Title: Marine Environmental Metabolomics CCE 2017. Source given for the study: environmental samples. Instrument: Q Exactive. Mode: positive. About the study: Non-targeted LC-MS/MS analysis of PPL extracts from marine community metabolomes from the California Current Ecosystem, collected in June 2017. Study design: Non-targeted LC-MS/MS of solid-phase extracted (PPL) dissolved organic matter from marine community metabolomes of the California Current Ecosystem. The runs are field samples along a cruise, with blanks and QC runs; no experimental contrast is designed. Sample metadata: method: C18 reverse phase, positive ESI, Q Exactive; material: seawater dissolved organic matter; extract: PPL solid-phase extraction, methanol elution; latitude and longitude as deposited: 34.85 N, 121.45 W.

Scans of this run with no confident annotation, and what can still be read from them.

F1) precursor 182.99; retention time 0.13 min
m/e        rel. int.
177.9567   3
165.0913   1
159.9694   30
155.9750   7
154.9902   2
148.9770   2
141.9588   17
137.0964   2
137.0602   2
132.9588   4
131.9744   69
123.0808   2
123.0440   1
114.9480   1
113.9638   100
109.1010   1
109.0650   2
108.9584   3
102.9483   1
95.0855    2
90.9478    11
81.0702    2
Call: Reads as inorganic or metal-containing ion.

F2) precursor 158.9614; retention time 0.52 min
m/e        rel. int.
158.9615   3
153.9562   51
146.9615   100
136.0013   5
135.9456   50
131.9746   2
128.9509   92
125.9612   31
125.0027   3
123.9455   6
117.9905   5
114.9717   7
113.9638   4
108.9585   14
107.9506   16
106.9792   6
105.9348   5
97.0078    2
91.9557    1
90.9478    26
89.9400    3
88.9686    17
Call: Reads as inorganic or metal-containing ion.

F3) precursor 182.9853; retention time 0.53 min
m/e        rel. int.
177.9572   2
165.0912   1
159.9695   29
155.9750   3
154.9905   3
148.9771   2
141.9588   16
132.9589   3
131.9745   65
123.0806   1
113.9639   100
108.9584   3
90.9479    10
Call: Reads as inorganic or metal-containing ion.

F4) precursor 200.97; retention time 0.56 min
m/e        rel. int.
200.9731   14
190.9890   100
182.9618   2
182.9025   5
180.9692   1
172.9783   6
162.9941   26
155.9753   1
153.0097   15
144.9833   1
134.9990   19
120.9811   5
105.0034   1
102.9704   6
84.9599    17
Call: Reads as inorganic or metal-containing ion. This scan alone may not settle the call.

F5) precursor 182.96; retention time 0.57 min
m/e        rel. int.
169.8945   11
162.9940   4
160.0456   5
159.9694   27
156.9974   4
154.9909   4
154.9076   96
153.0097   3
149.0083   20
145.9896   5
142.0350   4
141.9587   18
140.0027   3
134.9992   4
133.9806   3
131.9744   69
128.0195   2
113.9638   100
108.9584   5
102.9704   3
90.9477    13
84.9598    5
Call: Reads as inorganic or metal-containing ion.

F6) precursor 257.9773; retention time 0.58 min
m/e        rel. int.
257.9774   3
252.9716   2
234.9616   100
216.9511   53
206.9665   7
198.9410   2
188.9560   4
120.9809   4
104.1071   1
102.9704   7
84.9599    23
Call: Reads as inorganic or metal-containing ion.

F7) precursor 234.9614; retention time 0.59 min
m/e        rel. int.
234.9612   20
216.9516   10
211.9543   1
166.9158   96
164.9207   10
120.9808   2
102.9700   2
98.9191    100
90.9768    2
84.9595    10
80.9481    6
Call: Reads as inorganic or metal-containing ion.

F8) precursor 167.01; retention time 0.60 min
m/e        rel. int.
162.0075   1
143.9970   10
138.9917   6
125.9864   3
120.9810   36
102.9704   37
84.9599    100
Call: Reads as calcium adduct ion (CaC3H8N2O2Na+).

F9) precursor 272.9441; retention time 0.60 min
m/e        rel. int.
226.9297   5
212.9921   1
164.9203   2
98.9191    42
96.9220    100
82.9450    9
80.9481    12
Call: Reads as inorganic or metal-containing ion.

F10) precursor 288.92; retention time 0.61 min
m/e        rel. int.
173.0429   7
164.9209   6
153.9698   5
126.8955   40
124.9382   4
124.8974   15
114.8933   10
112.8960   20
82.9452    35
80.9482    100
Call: Reads as inorganic or metal-containing ion.

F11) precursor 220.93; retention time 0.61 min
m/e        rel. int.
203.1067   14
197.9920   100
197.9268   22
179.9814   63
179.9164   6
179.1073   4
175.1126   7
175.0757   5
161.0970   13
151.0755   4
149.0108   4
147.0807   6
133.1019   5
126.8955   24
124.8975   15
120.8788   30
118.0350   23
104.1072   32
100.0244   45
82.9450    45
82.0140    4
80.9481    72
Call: Reads as inorganic or metal-containing ion. This scan alone may not settle the call.

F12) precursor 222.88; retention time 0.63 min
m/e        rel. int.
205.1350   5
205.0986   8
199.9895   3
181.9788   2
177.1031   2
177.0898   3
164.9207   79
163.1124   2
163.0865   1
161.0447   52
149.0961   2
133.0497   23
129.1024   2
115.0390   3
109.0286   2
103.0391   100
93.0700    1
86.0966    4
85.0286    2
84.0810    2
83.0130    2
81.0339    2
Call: Unassigned.

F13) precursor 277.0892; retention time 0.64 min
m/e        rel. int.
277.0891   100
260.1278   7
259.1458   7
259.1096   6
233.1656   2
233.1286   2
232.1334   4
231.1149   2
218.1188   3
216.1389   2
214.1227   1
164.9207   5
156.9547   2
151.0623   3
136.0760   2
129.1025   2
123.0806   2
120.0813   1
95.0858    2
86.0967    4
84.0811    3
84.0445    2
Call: Fragments with one fitting formula: 129.1025 C6H13N2O+, 95.0858 C7H11+, 86.0967 C5H12N+, 84.0811 C5H10N+, 84.0445 C4H6NO+. Often a marker: 86.0967 (leucine or isoleucine immonium), 84.0811 (lysine or pipecolate immonium), 84.0445 (glutamate or glutamine fragment); isomers are possible.

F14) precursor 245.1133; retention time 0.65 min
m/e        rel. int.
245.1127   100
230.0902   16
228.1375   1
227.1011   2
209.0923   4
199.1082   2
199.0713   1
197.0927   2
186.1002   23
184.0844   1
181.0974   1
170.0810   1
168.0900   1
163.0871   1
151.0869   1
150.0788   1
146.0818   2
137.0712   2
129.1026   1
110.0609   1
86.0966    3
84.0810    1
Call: Fragments with one fitting formula: 146.0818 C6H12NO3+, 137.0712 C7H9N2O+, 129.1026 C6H13N2O+, 86.0966 C5H12N+, 84.0810 C5H10N+.

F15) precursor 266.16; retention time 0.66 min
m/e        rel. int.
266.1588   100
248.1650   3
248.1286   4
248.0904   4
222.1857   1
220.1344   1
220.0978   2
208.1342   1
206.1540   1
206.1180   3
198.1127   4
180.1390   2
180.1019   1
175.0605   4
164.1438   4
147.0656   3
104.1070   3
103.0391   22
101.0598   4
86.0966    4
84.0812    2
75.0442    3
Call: Fragments with one fitting formula: 104.1070 C5H14NO+, 103.0391 C4H7O3+, 101.0598 C5H9O2+, 86.0966 C5H12N+, 75.0442 C3H7O2+. Often a marker: 86.0966 (leucine or isoleucine immonium); isomers are possible.

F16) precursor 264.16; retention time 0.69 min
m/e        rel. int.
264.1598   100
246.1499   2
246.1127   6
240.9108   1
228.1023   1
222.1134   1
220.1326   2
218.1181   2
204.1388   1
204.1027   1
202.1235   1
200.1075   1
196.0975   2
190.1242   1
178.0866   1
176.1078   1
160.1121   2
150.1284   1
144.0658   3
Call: Fragments with one fitting formula: 160.1121 C11H14N+, 150.1284 C10H16N+, 144.0658 C6H10NO3+.

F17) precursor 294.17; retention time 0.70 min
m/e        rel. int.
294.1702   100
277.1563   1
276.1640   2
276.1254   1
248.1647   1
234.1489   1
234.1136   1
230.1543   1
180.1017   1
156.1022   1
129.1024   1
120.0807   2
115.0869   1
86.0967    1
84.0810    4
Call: Fragments with one fitting formula: 156.1022 C8H14NO2+, 129.1024 C6H13N2O+, 120.0807 C8H10N+, 115.0869 C5H11N2O+, 84.0810 C5H10N+. Often a marker: 120.0807 (phenylalanine immonium), 84.0810 (lysine or pipecolate immonium); isomers are possible.

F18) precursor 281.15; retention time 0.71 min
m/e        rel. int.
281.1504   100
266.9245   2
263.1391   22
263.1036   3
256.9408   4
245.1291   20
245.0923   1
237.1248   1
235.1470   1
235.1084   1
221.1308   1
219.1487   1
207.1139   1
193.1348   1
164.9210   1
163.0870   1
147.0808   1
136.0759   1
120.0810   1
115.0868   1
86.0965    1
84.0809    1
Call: Fragments with one fitting formula: 120.0810 C8H10N+, 84.0809 C5H10N+.

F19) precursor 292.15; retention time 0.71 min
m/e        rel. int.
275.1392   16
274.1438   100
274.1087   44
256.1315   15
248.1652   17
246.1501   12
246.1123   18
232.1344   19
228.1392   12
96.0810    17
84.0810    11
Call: Fragments with one fitting formula: 96.0810 C6H10N+, 84.0810 C5H10N+.

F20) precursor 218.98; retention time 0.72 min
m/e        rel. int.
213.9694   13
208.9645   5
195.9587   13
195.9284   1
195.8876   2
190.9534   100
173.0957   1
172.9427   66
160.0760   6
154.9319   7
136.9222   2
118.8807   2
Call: Reads as inorganic or metal-containing ion.

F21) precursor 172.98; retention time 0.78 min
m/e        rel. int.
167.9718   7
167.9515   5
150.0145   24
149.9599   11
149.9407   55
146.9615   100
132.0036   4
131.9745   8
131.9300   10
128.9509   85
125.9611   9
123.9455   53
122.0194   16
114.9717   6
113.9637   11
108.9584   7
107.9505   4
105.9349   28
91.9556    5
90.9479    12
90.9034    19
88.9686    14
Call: Reads as inorganic or metal-containing ion.

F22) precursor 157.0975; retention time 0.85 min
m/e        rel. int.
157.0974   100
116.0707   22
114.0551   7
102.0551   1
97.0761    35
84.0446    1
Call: Fragments with one fitting formula: 116.0707 C5H10NO2+, 114.0551 C5H8NO2+, 97.0761 C5H9N2+.
